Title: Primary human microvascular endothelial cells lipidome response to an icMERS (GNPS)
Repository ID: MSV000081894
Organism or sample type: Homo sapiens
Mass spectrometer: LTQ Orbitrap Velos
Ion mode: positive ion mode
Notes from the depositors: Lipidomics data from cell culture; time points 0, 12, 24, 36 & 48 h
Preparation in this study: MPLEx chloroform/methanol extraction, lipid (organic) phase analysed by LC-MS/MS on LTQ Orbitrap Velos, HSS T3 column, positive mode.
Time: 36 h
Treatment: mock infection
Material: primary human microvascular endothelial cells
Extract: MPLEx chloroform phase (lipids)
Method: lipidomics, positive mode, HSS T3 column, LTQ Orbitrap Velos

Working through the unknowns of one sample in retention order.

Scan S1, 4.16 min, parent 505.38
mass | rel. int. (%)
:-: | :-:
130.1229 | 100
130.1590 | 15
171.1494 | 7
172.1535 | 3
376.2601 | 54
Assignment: Small ions: 130.1590 C8H20N+, 130.1229 C7H16NO+.

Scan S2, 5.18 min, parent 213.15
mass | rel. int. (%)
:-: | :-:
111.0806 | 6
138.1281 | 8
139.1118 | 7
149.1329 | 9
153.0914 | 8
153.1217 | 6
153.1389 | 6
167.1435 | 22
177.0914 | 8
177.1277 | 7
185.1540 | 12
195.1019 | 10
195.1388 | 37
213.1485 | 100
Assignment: Small ions: 167.1435 C11H19O+, 149.1329 C11H17+, 138.1281 C9H16N+.

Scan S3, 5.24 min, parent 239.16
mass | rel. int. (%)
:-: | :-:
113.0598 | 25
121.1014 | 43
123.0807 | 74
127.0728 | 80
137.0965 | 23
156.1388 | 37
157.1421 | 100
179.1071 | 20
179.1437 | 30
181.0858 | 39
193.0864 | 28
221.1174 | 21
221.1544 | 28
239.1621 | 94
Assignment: Unknown.

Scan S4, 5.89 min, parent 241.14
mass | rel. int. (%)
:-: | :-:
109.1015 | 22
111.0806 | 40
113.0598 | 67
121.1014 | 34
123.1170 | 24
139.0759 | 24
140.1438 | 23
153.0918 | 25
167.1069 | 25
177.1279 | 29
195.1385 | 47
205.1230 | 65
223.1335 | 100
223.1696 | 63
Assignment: Unknown.

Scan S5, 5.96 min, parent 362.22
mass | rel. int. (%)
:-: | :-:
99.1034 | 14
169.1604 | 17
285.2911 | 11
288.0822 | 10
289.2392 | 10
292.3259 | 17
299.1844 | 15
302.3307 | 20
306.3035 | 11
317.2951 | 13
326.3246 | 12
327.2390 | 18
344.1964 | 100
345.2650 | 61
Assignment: Unassigned.

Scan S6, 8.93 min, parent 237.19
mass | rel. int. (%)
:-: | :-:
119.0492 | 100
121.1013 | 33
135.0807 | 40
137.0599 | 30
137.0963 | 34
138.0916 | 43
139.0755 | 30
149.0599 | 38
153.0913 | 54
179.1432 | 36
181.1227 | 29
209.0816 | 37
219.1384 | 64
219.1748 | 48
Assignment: Unknown.

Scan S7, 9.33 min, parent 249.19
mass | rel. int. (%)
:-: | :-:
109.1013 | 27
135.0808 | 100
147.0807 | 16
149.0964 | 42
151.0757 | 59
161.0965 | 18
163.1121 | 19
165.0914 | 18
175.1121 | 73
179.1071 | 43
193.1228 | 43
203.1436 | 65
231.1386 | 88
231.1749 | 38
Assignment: No confident match or formula.

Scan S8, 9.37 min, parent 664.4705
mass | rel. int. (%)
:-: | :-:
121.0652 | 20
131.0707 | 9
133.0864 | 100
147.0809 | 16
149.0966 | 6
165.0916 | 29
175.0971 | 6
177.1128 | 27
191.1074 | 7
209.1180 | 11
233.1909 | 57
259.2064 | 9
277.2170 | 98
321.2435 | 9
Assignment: Small ions: 149.0966 C10H13O+, 133.0864 C6H13O3+, 131.0707 C6H11O3+, 121.0652 C8H9O+.

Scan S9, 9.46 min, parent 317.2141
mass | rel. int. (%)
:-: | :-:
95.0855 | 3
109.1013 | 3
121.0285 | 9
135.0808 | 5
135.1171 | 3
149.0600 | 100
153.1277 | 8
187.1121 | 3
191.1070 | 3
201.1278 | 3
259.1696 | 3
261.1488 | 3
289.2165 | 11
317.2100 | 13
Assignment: Small ions: 153.1277 C10H17O+.

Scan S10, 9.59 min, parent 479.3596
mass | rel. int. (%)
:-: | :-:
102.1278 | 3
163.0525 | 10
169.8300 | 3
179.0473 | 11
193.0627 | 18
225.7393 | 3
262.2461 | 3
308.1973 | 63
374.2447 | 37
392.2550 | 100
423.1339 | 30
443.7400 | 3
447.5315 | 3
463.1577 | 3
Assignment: No annotation.

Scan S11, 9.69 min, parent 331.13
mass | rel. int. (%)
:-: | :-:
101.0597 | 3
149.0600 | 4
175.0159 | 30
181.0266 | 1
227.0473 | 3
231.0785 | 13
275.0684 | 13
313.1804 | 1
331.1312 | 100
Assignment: Unassigned.

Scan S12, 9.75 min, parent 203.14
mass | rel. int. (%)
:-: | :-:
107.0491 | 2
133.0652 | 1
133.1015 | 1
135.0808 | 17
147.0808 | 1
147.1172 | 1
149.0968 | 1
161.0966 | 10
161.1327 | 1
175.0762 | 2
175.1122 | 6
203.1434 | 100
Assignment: Not annotated.

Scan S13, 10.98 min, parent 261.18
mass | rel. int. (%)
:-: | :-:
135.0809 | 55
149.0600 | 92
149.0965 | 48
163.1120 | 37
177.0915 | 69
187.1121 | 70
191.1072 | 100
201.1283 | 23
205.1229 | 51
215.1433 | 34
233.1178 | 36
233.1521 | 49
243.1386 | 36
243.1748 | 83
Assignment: Unassigned.

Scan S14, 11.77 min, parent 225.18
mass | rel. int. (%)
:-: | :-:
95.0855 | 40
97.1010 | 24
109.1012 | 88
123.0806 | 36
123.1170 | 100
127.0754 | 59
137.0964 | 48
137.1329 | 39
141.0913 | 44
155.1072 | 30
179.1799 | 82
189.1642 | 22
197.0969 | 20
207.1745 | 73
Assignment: No confident match or formula.

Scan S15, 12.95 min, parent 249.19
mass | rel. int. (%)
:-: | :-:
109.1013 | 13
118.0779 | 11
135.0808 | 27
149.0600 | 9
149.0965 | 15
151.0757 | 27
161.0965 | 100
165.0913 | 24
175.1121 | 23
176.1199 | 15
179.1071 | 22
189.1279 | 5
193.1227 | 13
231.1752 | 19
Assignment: Unknown.

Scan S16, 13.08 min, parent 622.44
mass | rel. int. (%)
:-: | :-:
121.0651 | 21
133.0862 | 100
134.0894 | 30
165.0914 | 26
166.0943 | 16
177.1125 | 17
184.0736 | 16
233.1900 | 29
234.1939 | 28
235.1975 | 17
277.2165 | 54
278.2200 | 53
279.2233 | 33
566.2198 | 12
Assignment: Small ions: 133.0862 C6H13O3+, 121.0651 C8H9O+.

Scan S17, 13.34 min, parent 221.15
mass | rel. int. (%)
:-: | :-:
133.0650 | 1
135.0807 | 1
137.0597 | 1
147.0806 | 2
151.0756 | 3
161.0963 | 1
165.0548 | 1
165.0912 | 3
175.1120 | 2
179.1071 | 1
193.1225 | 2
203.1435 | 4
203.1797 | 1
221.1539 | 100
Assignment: No confident match or formula.

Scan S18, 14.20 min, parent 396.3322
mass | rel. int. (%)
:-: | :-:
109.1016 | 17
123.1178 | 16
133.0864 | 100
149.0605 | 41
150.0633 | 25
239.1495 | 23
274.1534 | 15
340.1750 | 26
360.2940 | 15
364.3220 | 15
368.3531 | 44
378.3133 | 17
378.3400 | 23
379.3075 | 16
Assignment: Small ions: 133.0864 C6H13O3+, 123.1178 C9H15+, 109.1016 C8H13+.

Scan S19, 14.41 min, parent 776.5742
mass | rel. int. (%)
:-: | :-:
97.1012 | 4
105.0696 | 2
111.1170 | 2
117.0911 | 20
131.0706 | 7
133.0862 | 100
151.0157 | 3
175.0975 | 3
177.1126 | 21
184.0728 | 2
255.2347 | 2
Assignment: Small ions: 133.0862 C6H13O3+, 131.0706 C6H11O3+.

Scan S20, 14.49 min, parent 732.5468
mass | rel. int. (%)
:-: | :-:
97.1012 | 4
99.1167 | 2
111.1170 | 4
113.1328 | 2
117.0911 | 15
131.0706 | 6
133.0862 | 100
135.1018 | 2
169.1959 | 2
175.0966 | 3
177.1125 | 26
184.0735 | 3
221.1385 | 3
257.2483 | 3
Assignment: Small ions: 133.0862 C6H13O3+, 131.0706 C6H11O3+.

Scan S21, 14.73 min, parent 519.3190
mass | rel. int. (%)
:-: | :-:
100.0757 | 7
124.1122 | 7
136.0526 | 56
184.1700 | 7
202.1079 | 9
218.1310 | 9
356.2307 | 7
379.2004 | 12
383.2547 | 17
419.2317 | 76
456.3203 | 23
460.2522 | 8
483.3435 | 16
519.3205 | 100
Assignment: Small ions: 124.1122 C8H14N+.

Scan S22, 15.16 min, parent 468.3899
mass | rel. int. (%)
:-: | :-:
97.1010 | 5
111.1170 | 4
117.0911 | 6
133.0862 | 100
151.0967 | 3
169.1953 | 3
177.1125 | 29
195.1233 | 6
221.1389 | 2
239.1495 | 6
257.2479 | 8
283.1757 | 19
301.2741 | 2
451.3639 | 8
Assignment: Small ions: 133.0862 C6H13O3+.

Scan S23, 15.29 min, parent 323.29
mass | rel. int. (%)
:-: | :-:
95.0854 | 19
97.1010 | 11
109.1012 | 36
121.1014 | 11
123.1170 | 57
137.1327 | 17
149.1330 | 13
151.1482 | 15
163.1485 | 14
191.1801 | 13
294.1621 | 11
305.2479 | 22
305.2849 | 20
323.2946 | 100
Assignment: Small ions: 123.1170 C9H15+, 121.1014 C9H13+, 109.1012 C8H13+, 97.1010 C7H13+, 95.0854 C7H11+.

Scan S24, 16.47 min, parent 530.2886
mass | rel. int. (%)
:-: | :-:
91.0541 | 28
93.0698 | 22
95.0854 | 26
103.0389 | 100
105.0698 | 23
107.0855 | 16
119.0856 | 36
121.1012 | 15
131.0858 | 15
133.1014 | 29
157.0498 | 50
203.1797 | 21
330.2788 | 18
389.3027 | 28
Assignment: Small ions: 133.1014 C10H13+, 131.0858 C10H11+, 121.1012 C9H13+, 119.0856 C9H11+, 107.0855 C8H11+, 105.0698 C8H9+, 103.0389 C4H7O3+, 95.0854 C7H11+, 93.0698 C7H9+, 91.0541 C7H7+.

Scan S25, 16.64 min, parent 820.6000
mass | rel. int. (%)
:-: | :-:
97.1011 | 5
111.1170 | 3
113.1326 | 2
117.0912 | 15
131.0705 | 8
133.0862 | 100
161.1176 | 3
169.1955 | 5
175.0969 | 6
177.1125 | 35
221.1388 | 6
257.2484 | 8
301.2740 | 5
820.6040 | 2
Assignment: Small ions: 133.0862 C6H13O3+, 131.0705 C6H11O3+.

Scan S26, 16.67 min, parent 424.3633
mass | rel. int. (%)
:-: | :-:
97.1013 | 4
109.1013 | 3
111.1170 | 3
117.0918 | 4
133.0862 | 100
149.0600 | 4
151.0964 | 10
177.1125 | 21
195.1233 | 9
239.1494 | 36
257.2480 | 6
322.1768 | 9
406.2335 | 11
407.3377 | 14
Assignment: Small ions: 133.0862 C6H13O3+.

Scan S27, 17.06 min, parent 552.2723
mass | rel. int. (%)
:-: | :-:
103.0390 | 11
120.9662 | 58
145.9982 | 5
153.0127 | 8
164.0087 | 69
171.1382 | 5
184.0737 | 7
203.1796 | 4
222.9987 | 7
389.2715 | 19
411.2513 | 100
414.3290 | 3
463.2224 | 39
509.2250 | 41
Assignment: Small ions: 103.0390 C4H7O3+.

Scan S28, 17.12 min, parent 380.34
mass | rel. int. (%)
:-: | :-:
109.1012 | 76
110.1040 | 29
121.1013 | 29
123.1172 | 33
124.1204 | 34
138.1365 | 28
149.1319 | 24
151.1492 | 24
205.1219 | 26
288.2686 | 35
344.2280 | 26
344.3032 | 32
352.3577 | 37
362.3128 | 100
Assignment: Small ions: 149.1319 C11H17+, 123.1172 C9H15+, 121.1013 C9H13+, 109.1012 C8H13+.

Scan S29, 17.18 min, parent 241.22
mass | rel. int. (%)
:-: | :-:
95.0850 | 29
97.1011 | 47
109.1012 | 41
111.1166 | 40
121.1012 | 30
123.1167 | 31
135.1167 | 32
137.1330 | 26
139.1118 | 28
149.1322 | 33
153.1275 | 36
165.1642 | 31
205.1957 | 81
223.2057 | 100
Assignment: Not annotated.
